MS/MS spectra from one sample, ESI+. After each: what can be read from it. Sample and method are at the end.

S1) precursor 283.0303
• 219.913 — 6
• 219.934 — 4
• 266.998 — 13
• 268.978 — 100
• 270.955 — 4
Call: Reads as inorganic or metal-containing ion. (p = 0.80). tR 8.3 min.

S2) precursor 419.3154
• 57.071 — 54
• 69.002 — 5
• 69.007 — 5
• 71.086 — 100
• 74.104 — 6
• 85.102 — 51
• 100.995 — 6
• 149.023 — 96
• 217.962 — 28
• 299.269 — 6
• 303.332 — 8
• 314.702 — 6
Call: Candidate ion formulas, none certain: C26H43O4+ 0.89. The first would be C26H42O4 as [M+H]+. If C26H43O4+: assigned ions: 149.023 C8H5O3+, 85.102 C6H13+, 71.086 C5H11+, 57.071 C4H9+. tR 8.4 min.

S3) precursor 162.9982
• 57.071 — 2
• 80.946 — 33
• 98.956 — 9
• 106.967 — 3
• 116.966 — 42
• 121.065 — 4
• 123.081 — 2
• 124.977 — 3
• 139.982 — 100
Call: Reads as inorganic or metal-containing ion. (p = 0.80). tR 8.2 min.

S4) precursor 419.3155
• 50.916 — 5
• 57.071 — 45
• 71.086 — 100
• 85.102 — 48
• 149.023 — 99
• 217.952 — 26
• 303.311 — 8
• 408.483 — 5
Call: Candidate ion formulas, none certain: C26H43O4+ 0.81. The first would be C26H42O4 as [M+H]+. If C26H43O4+: peaks explained: 149.023 C8H5O3+, 85.102 C6H13+, 71.086 C5H11+, 57.071 C4H9+. tR 8.3 min.

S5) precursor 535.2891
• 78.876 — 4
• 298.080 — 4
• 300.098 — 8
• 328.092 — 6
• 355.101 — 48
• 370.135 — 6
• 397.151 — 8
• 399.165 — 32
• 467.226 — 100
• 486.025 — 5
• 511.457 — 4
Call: Ion formula C28H40N4NaO5+; adduct and structure open. tR 8.4 min.

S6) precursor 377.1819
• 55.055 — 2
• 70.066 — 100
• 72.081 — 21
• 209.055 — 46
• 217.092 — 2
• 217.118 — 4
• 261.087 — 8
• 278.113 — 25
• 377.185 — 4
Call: By mass alone: 72.081 C4H10N+, 70.066 C4H8N+. Often a marker: 70.066 (proline immonium); isomers are possible. tR 8.4 min.

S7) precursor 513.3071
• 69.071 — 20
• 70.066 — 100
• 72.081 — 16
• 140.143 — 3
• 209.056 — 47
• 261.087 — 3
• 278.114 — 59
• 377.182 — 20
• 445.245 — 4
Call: Likely Muscoride A, C=CC(C)(C)NC(C(=O)N1CCCC1c1nc(-c2nc(C(=O)OCC=C(C)C)c(C)o2)c(C)o1)C(C)C (C28H40N4O5, [M+H]+). (p = 0.74). tR 8.4 min.
Possible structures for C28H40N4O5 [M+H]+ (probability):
- Muscoride A, C=CC(C)(C)NC(C(=O)N1CCCC1c1nc(-c2nc(C(=O)OCC=C(C)C)c(C)o2)c(C)o1)C(C)C (0.74)
- not listed (0.26)
Peak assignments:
- m/z 69.071 C5H9+
- m/z 70.066 C4H8N+ pyrrolinium (proline/pyrrolidine immonium)
- m/z 72.081 C4H10N+ valine immonium
- m/z 209.056 C9H9N2O4+
- m/z 278.114 C13H16N3O4+
- m/z 445.245 C23H33N4O5+

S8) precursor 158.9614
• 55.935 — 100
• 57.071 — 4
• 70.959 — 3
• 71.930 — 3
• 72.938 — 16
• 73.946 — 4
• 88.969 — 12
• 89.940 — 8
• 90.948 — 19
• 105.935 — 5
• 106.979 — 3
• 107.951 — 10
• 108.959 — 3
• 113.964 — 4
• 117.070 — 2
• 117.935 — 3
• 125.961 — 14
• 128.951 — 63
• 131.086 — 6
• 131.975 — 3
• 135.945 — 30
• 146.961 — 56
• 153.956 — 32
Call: Reads as inorganic or metal-containing ion. (p = 0.80). tR 8.4 min.

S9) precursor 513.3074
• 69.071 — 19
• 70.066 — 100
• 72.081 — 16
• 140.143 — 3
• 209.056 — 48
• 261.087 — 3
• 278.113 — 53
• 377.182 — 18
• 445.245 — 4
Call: Likely Muscoride A, C=CC(C)(C)NC(C(=O)N1CCCC1c1nc(-c2nc(C(=O)OCC=C(C)C)c(C)o2)c(C)o1)C(C)C (C28H40N4O5, [M+H]+). (p = 0.74). tR 8.2 min.
Possible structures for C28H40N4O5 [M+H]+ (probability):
- Muscoride A, C=CC(C)(C)NC(C(=O)N1CCCC1c1nc(-c2nc(C(=O)OCC=C(C)C)c(C)o2)c(C)o1)C(C)C (0.74)
- not listed (0.26)
Peak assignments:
- m/z 69.071 C5H9+
- m/z 70.066 C4H8N+ pyrrolinium (proline/pyrrolidine immonium)
- m/z 72.081 C4H10N+ valine immonium
- m/z 209.056 C9H9N2O4+
- m/z 278.113 C13H16N3O4+

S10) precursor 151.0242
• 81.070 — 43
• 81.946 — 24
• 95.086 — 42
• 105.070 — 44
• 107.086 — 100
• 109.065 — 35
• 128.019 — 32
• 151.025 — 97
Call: No annotation. tR 8.4 min.

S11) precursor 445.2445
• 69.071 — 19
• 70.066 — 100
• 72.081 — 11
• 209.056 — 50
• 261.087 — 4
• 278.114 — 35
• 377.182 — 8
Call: Tentatively deprenylmuscoride A, C=CC(C)(C)NC(C(=O)N1CCCC1c1nc(-c2nc(C(=O)O)c(C)o2)c(C)o1)C(C)C or a related isomer (C23H32N4O5, [M+H]+). (p = 0.52). tR 8.4 min.
Possible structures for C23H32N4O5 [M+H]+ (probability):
- deprenylmuscoride A, C=CC(C)(C)NC(C(=O)N1CCCC1c1nc(-c2nc(C(=O)O)c(C)o2)c(C)o1)C(C)C (0.34)
- CC(C)=CCNC(C(=O)N1CCCC1c1nc(-c2nc(C(=O)O)c(C)o2)c(C)o1)C(C)C (in silico) (0.04)
- not listed (0.62)
Peak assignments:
- m/z 69.071 C5H9+
- m/z 70.066 C4H8N+
- m/z 72.081 C4H10N+
- m/z 209.056 C9H9N2O4+
- m/z 278.114 C13H16N3O4+
- m/z 377.182 C18H25N4O5+

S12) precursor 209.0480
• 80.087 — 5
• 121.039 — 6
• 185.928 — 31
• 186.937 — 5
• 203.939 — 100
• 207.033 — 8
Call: Reads as inorganic or metal-containing ion. (p = 0.80). tR 8.4 min.

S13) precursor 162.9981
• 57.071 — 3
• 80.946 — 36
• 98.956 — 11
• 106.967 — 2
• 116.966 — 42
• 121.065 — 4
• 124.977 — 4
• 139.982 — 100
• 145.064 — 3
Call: Reads as inorganic or metal-containing ion. (p = 0.80). tR 8.4 min.

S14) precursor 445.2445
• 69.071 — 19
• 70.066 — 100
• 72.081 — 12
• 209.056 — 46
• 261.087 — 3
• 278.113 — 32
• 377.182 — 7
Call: Tentatively deprenylmuscoride A, C=CC(C)(C)NC(C(=O)N1CCCC1c1nc(-c2nc(C(=O)O)c(C)o2)c(C)o1)C(C)C or a related isomer (C23H32N4O5, [M+H]+). (p = 0.52). tR 8.2 min.
Possible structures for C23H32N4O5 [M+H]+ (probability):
- deprenylmuscoride A, C=CC(C)(C)NC(C(=O)N1CCCC1c1nc(-c2nc(C(=O)O)c(C)o2)c(C)o1)C(C)C (0.34)
- CC(C)=CCNC(C(=O)N1CCCC1c1nc(-c2nc(C(=O)O)c(C)o2)c(C)o1)C(C)C (in silico) (0.04)
- not listed (0.62)
Peak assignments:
- m/z 69.071 C5H9+
- m/z 70.066 C4H8N+
- m/z 72.081 C4H10N+
- m/z 209.056 C9H9N2O4+
- m/z 278.113 C13H16N3O4+

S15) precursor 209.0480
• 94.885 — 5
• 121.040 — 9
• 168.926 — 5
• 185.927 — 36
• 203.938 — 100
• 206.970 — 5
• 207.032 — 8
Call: Reads as inorganic or metal-containing ion. (p = 0.80). tR 8.2 min.

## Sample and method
Sample origin: Desmonostoc sp. PCC 7906
Instrument: Q Exactive HF
Preparation in this study: Supernatant SPE or methanol-water (4:1) cell pellet extraction; Kinetex C18 micro-flow column, positive ESI, data-dependent MS/MS on Q Exactive HF.
Study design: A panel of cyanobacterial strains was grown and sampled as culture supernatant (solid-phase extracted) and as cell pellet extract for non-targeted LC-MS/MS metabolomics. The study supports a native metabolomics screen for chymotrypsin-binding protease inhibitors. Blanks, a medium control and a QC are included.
Extract: methanol-water (4:1)
Method: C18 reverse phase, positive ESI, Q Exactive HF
Material: cell pellet
Title: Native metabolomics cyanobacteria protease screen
